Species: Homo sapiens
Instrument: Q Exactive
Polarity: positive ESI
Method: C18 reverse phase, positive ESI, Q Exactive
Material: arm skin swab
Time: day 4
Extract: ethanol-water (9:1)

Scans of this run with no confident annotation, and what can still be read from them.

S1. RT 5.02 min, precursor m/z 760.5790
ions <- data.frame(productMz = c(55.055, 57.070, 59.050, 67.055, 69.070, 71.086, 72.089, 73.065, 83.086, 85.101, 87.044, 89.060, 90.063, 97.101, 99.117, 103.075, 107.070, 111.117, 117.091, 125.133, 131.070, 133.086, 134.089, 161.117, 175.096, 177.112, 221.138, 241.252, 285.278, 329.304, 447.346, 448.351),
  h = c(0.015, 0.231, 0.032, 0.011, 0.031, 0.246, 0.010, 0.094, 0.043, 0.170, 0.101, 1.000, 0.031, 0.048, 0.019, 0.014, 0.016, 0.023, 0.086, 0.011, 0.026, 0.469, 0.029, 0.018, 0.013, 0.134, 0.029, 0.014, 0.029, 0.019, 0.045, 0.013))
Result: [M+NH4]+ of C38H78O13; a weak lead is CCCCCCCCCCCCCCOCCOCCOCCOCCOCCOCCOCCOCCOCCOCCOCCOCCO or something close to it. Likely class: Organooxygen compounds.
Structure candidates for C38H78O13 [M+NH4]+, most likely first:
  CCCCCCCCCCCCCCOCCOCCOCCOCCOCCOCCOCCOCCOCCOCCOCCOCCO: 53%
  other: 47%
Peak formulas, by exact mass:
  57.070 = C4H9+
  71.086 = C5H11+
  73.065 = C4H9O+
  83.086 = C6H11+
  85.101 = C6H13+
  87.044 = C4H7O2+
  89.060 = C4H9O2+
  97.101 = C7H13+
  117.091 = C6H13O2+
  133.086 = C6H13O3+
  177.112 = C8H17O4+

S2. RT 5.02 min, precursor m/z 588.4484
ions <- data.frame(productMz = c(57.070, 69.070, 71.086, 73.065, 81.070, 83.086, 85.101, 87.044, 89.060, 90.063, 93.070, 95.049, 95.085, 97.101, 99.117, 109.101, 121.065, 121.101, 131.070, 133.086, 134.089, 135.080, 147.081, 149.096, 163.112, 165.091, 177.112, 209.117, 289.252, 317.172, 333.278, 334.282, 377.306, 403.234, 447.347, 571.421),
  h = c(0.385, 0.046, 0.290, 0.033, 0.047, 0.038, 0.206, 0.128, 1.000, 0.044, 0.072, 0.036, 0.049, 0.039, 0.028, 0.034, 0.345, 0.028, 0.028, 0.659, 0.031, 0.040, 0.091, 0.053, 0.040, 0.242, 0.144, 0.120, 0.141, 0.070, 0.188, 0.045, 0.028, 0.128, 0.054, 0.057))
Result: [M+NH4]+ of C32H58O8; a weak lead is CCCCCCCCCCCCc1ccc(OCCOCCOCCOCCOCCOCCOCCO)cc1 or something close to it.
Structure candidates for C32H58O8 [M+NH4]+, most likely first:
  CCCCCCCCCCCCc1ccc(OCCOCCOCCOCCOCCOCCOCCO)cc1: 9%
  CCCCCCCCCCC(C)c1ccc(OCCOCCOCCOCCOCCOCCOCCO)cc1 (in silico): 3%
  other: 88%
Peak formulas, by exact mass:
  57.070 = C4H9+
  69.070 = C5H9+
  71.086 = C5H11+
  81.070 = C6H9+
  85.101 = C6H13+
  87.044 = C4H7O2+
  93.070 = C7H9+
  95.085 = C7H11+
  121.065 = C8H9O+
  147.081 = C10H11O+
  149.096 = C10H13O+
  165.091 = C10H13O2+
  209.117 = C12H17O3+
  289.252 = C20H33O+
  403.234 = C20H35O8+
  571.421 = C32H59O8+ (loss of NH3)

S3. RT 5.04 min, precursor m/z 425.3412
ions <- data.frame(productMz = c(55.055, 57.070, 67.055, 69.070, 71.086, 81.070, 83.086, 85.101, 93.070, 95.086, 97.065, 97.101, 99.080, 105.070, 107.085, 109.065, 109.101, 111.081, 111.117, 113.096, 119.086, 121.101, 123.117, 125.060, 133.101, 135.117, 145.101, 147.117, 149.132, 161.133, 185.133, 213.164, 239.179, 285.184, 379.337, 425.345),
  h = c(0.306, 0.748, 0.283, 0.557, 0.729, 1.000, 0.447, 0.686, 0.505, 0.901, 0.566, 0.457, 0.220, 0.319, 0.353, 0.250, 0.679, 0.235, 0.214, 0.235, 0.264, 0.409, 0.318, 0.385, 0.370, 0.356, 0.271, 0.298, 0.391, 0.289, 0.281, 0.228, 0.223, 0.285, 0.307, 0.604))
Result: Composition C29H45O2+; not identified further. This scan alone may not settle the call.
Peak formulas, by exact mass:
  55.055 = C4H7+
  57.070 = C4H9+
  67.055 = C5H7+
  69.070 = C5H9+
  71.086 = C5H11+
  81.070 = C6H9+
  83.086 = C6H11+
  85.101 = C6H13+
  93.070 = C7H9+
  95.086 = C7H11+
  97.065 = C6H9O+
  97.101 = C7H13+
  99.080 = C6H11O+
  105.070 = C8H9+
  107.085 = C8H11+
  109.065 = C7H9O+
  109.101 = C8H13+
  111.081 = C7H11O+
  111.117 = C8H15+
  113.096 = C7H13O+
  119.086 = C9H11+
  123.117 = C9H15+
  125.060 = C7H9O2+
  133.101 = C10H13+
  135.117 = C10H15+
  145.101 = C11H13+
  147.117 = C11H15+
  149.132 = C11H17+
  161.133 = C12H17+
  185.133 = C14H17+
  213.164 = C16H21+
  239.179 = C18H23+
  285.184 = C19H25O2+
  379.337 = C28H43+ (loss of CH2O2)
  425.345 = C29H45O2+ precursor

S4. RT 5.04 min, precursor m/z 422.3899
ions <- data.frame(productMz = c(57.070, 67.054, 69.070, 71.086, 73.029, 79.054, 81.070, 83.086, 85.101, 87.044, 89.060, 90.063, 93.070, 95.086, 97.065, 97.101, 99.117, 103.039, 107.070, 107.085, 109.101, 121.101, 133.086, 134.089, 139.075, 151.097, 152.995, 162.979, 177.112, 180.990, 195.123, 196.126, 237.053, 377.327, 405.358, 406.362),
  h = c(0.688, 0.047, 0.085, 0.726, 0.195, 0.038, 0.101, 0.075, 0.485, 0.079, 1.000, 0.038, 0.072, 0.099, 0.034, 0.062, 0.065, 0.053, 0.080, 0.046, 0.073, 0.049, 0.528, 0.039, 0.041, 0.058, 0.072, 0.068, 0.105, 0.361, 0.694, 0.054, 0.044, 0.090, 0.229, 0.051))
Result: Small ions: 109.101 C8H13+, 107.070 C4H11O3+, 103.039 C4H7O3+, 99.117 C7H15+, 97.101 C7H13+, 95.086 C7H11+, 93.070 C7H9+, 89.060 C4H9O2+, 87.044 C4H7O2+, 85.101 C6H13+, 83.086 C6H11+, 81.070 C6H9+, 73.029 C3H5O2+, 71.086 C5H11+, 69.070 C5H9+, 57.070 C4H9+. Commonly read as 89.060 (polyethylene glycol unit), though other structures fit.

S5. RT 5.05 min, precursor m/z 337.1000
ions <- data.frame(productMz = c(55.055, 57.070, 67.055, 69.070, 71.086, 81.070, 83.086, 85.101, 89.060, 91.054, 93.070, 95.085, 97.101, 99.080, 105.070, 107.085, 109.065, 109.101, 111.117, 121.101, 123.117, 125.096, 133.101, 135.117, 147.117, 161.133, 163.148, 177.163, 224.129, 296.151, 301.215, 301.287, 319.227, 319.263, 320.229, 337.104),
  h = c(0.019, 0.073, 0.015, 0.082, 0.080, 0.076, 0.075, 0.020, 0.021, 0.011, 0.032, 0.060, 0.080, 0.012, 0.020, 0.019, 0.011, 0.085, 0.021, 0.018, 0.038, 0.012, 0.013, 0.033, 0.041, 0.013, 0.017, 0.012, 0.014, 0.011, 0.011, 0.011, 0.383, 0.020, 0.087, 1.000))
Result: Small ions: 135.117 C10H15+, 123.117 C9H15+, 111.117 C8H15+, 109.101 C8H13+, 105.070 C8H9+, 97.101 C7H13+, 95.085 C7H11+, 93.070 C7H9+, 89.060 C4H9O2+, 85.101 C6H13+, 83.086 C6H11+, 81.070 C6H9+, 71.086 C5H11+, 69.070 C5H9+, 57.070 C4H9+.

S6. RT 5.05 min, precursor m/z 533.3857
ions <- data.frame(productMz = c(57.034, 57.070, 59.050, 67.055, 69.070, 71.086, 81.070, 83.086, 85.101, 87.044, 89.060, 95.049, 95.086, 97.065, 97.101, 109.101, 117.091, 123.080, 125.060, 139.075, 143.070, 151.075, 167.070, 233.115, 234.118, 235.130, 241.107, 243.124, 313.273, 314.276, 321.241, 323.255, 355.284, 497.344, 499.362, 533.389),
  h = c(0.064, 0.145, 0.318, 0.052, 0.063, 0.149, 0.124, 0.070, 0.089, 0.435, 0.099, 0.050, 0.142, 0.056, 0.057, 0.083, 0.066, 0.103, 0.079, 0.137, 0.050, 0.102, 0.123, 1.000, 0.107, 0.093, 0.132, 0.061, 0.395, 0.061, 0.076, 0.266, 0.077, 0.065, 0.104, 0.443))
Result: Small ions: 109.101 C8H13+, 97.101 C7H13+, 95.086 C7H11+, 89.060 C4H9O2+, 87.044 C4H7O2+, 85.101 C6H13+, 83.086 C6H11+, 81.070 C6H9+, 71.086 C5H11+, 69.070 C5H9+, 67.055 C5H7+, 59.050 C3H7O+, 57.070 C4H9+, 57.034 C3H5O+.

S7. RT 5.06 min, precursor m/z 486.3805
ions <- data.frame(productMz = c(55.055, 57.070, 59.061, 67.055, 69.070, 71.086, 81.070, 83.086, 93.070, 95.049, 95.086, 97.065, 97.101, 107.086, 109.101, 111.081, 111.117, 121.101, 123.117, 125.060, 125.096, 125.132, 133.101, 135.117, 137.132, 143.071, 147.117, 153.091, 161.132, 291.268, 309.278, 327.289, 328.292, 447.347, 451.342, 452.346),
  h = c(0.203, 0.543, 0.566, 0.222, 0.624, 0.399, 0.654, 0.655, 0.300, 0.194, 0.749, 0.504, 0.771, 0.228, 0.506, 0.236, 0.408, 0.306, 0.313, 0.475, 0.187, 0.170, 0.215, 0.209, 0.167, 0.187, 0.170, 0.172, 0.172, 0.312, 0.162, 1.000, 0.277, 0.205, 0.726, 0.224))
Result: Best ion formula, uncertain: C27H52NO6+.
Peak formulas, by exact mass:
  55.055 = C4H7+
  57.070 = C4H9+
  67.055 = C5H7+
  69.070 = C5H9+
  71.086 = C5H11+
  81.070 = C6H9+
  83.086 = C6H11+
  93.070 = C7H9+
  95.049 = C6H7O+
  95.086 = C7H11+
  97.065 = C6H9O+
  97.101 = C7H13+
  107.086 = C8H11+
  109.101 = C8H13+
  111.081 = C7H11O+
  111.117 = C8H15+
  123.117 = C9H15+
  125.060 = C7H9O2+
  125.132 = C9H17+
  133.101 = C10H13+
  135.117 = C10H15+
  137.132 = C10H17+
  143.071 = C7H11O3+
  147.117 = C11H15+
  153.091 = C9H13O2+
  161.132 = C12H17+
  291.268 = C20H35O+
  309.278 = C20H37O2+
  327.289 = C20H39O3+
  451.342 = C27H47O5+ (loss of H2O + NH3)

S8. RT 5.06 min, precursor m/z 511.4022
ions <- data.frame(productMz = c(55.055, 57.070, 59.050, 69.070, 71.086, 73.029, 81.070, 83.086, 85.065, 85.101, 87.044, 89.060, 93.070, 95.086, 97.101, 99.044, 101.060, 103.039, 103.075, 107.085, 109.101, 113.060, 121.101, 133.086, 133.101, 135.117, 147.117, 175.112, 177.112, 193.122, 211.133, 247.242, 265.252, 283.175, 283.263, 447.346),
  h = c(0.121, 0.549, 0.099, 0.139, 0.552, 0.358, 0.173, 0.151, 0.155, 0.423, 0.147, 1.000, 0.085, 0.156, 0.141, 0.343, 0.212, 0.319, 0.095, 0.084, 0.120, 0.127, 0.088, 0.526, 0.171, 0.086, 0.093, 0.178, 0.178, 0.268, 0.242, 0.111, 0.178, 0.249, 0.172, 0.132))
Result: Tentative formulas, best first: C30H55O6+ (95% of fragment height). Small ions: 147.117 C11H15+, 135.117 C10H15+, 133.101 C10H13+, 109.101 C8H13+, 107.085 C8H11+, 103.039 C4H7O3+, 97.101 C7H13+, 95.086 C7H11+, 93.070 C7H9+, 89.060 C4H9O2+, 87.044 C4H7O2+, 85.101 C6H13+, 83.086 C6H11+, 81.070 C6H9+, 73.029 C3H5O2+, 71.086 C5H11+, 69.070 C5H9+, 59.050 C3H7O+, 57.070 C4H9+, 55.055 C4H7+. Commonly read as 89.060 (polyethylene glycol unit), though other structures fit.

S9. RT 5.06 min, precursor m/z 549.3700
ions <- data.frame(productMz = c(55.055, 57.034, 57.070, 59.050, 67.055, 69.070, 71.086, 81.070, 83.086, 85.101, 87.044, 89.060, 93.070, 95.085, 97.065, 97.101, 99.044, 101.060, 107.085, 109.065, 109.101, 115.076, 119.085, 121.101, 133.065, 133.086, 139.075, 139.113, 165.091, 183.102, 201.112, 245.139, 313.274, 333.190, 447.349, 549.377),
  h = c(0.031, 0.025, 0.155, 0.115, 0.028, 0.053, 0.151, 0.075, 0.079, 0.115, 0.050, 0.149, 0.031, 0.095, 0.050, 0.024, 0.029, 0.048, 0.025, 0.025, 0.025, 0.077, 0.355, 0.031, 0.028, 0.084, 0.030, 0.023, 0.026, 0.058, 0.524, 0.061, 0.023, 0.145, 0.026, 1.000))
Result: Small ions: 119.085 C9H11+, 95.085 C7H11+, 93.070 C7H9+, 89.060 C4H9O2+, 87.044 C4H7O2+, 85.101 C6H13+, 83.086 C6H11+, 81.070 C6H9+, 71.086 C5H11+, 69.070 C5H9+, 67.055 C5H7+, 59.050 C3H7O+, 57.070 C4H9+, 55.055 C4H7+. Commonly read as 89.060 (polyethylene glycol unit), though other structures fit.

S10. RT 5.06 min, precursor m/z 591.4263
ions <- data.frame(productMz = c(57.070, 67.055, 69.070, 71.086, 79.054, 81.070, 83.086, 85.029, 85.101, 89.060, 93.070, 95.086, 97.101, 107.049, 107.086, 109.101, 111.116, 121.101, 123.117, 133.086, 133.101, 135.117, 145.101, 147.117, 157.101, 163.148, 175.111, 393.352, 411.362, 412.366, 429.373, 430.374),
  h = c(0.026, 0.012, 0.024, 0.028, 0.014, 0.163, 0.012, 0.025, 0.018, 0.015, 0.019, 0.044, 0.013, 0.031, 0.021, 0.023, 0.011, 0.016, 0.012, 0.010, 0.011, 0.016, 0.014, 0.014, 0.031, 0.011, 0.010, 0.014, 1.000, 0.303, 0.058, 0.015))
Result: [M+H]+ of C35H58O7; a weak lead is CCC(CCC(C)C1CCC2C3C(=O)C=C4CC(OC5OC(CO)C(O)C(O)C5O)CCC4(C)C3CCC12C)C(C)C or something close to it. Likely class: Steroids and steroid derivatives.
Structure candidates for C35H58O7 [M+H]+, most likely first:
  CCC(CCC(C)C1CCC2C3C(=O)C=C4CC(OC5OC(CO)C(O)C(O)C5O)CCC4(C)C3CCC12C)C(C)C: 67%
  other: 33%
Peak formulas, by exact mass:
  81.070 = C6H9+
  95.086 = C7H11+
  411.362 = C29H47O+
  429.373 = C29H49O2+

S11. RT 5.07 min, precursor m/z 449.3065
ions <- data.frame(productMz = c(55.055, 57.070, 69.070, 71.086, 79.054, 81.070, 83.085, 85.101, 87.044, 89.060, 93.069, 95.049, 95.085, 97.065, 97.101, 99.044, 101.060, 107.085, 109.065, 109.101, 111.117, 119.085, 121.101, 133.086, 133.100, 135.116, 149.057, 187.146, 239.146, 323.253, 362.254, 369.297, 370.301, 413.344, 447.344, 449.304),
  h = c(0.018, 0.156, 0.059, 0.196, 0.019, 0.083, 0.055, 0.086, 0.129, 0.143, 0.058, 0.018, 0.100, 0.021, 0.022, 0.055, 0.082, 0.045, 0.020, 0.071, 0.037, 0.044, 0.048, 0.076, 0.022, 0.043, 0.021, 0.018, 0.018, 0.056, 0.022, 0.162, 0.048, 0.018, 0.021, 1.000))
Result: Small ions: 135.116 C10H15+, 119.085 C9H11+, 111.117 C8H15+, 109.101 C8H13+, 107.085 C8H11+, 97.101 C7H13+, 95.085 C7H11+, 93.069 C7H9+, 89.060 C4H9O2+, 87.044 C4H7O2+, 85.101 C6H13+, 83.085 C6H11+, 81.070 C6H9+, 79.054 C6H7+, 71.086 C5H11+, 69.070 C5H9+, 57.070 C4H9+, 55.055 C4H7+. Commonly read as 89.060 (polyethylene glycol unit), though other structures fit.

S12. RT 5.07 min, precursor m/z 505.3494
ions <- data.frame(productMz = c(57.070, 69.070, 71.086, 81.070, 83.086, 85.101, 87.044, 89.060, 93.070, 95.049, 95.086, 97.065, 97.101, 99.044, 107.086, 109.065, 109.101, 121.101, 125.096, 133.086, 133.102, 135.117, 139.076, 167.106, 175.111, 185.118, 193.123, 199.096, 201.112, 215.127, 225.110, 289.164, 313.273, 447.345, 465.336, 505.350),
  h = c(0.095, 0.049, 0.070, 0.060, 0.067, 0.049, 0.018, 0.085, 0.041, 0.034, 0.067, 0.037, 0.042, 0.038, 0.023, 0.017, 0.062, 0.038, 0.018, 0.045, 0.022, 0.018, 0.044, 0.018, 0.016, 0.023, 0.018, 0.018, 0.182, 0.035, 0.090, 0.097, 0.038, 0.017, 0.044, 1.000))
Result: Best ion formula, uncertain: C28H50NaO6+.
Peak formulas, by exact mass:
  57.070 = C4H9+
  69.070 = C5H9+
  71.086 = C5H11+
  81.070 = C6H9+
  83.086 = C6H11+
  85.101 = C6H13+
  87.044 = C4H7O2+
  93.070 = C7H9+
  95.049 = C6H7O+
  95.086 = C7H11+
  97.065 = C6H9O+
  97.101 = C7H13+
  99.044 = C5H7O2+
  107.086 = C8H11+
  109.065 = C7H9O+
  109.101 = C8H13+
  133.102 = C10H13+
  135.117 = C10H15+
  139.076 = C8H11O2+
  167.106 = C10H15O2+
  175.111 = C12H15O+
  185.118 = C10H17O3+
  193.123 = C12H17O2+
  199.096 = C10H15O4+
  201.112 = C10H17O4+
  215.127 = C11H19O4+
  225.110 = C10H18NaO4+
  313.273 = C19H37O3+
  505.350 = C28H50NaO6+ precursor

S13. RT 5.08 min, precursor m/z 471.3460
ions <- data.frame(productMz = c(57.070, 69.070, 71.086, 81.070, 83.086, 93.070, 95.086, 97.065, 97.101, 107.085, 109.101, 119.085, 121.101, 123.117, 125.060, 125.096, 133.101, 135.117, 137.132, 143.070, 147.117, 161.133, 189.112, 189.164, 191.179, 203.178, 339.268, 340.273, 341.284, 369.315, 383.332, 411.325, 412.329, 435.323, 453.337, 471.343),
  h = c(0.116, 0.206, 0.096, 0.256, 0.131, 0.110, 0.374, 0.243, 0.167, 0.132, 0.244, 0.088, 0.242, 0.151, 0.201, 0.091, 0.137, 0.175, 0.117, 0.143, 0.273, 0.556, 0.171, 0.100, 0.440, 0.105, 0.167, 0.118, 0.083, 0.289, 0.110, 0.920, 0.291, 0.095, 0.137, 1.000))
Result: Composition C30H47O4+; not identified further. This scan alone may not settle the call.
Peak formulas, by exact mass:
  57.070 = C4H9+
  69.070 = C5H9+
  71.086 = C5H11+
  81.070 = C6H9+
  83.086 = C6H11+
  93.070 = C7H9+
  95.086 = C7H11+
  97.065 = C6H9O+
  97.101 = C7H13+
  107.085 = C8H11+
  109.101 = C8H13+
  119.085 = C9H11+
  123.117 = C9H15+
  125.060 = C7H9O2+
  133.101 = C10H13+
  135.117 = C10H15+
  137.132 = C10H17+
  143.070 = C7H11O3+
  147.117 = C11H15+
  161.133 = C12H17+
  189.112 = C9H17O4+
  189.164 = C14H21+
  191.179 = C14H23+
  203.178 = C15H23+
  339.268 = C24H35O+
  341.284 = C24H37O+
  369.315 = C26H41O+
  383.332 = C27H43O+ (loss of C3H4O3)
  411.325 = C28H43O2+ (loss of C2H4O2)
  435.323 = C30H43O2+ (loss of 2 H2O)
  453.337 = C30H45O3+ (loss of H2O)
  471.343 = C30H47O4+ precursor

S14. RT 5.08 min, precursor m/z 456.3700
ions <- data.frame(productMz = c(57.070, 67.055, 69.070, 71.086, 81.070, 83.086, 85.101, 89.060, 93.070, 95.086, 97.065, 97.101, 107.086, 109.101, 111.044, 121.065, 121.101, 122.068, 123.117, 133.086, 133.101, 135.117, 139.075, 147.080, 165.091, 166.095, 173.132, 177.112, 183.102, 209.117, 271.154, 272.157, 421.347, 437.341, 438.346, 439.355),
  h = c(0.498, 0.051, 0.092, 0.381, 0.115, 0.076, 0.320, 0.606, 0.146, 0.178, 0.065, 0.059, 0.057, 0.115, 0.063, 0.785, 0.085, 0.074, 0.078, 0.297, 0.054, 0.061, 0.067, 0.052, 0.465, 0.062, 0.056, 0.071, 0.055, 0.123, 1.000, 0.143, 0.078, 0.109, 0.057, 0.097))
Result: Small ions: 173.132 C13H17+, 135.117 C10H15+, 133.101 C10H13+, 123.117 C9H15+, 109.101 C8H13+, 107.086 C8H11+, 97.101 C7H13+, 95.086 C7H11+, 93.070 C7H9+, 89.060 C4H9O2+, 85.101 C6H13+, 83.086 C6H11+, 81.070 C6H9+, 71.086 C5H11+, 69.070 C5H9+, 67.055 C5H7+, 57.070 C4H9+. Commonly read as 89.060 (polyethylene glycol unit), though other structures fit.

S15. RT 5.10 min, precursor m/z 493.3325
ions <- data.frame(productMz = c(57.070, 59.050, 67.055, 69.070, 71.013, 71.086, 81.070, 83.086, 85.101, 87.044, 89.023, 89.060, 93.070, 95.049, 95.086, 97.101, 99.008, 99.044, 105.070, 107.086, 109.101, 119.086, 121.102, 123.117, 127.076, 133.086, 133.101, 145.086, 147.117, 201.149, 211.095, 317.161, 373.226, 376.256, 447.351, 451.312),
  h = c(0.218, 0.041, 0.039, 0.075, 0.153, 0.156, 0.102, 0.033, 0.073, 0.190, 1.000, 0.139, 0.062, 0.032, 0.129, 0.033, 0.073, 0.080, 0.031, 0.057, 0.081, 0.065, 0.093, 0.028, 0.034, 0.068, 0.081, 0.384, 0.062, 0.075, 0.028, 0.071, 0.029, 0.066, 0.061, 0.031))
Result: Best ion formula, uncertain: C30H46NaO4+. This scan alone may not settle the call.
Structure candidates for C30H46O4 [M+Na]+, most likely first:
  enoxolone, CC1(C(=O)O)CCC2(C)CCC3(C)C(=CC(=O)C4C5(C)CCC(O)C(C)(C)C5CCC43C)C2C1: 15%
  other: 85%
Peak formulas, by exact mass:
  57.070 = C4H9+
  59.050 = C3H7O+
  69.070 = C5H9+
  71.013 = C3H3O2+
  71.086 = C5H11+
  81.070 = C6H9+
  85.101 = C6H13+
  87.044 = C4H7O2+
  89.023 = C3H5O3+
  93.070 = C7H9+
  95.086 = C7H11+
  99.008 = C4H3O3+
  99.044 = C5H7O2+
  107.086 = C8H11+
  109.101 = C8H13+
  119.086 = C9H11+
  133.101 = C10H13+
  145.086 = C7H13O3+
  147.117 = C11H15+
  201.149 = C11H21O3+

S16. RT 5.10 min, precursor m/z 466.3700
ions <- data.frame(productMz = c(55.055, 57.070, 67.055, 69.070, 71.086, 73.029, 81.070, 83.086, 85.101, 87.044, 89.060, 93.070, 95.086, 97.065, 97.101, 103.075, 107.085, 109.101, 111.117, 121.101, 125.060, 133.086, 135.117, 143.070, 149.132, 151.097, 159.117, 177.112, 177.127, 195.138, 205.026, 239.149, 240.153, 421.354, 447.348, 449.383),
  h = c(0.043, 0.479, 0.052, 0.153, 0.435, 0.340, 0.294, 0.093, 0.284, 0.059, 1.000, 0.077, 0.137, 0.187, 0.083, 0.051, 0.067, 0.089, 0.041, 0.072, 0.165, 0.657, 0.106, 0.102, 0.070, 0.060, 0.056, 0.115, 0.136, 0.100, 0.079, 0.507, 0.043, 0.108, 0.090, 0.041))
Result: Ion C24H52NO7+, likely [M+NH4]+ of C24H48O7; structure open. This scan alone may not settle the call.
Structure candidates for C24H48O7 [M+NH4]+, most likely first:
  CCCCCCCCCCCCCC(=O)OCCOCCOCCOCCOCCO: 28%
  other: 72%
Peak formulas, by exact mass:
  55.055 = C4H7+
  57.070 = C4H9+
  67.055 = C5H7+
  69.070 = C5H9+
  71.086 = C5H11+
  73.029 = C3H5O2+
  81.070 = C6H9+
  83.086 = C6H11+
  85.101 = C6H13+
  87.044 = C4H7O2+
  93.070 = C7H9+
  95.086 = C7H11+
  97.065 = C6H9O+
  97.101 = C7H13+
  103.075 = C5H11O2+
  107.085 = C8H11+
  109.101 = C8H13+
  111.117 = C8H15+
  125.060 = C7H9O2+
  135.117 = C10H15+
  143.070 = C7H11O3+
  149.132 = C11H17+
  151.097 = C6H15O4+
  159.117 = C12H15+
  177.127 = C12H17O+
  195.138 = C12H19O2+
  239.149 = C10H23O6+
  421.354 = C23H49O6+ (loss of CH3NO)
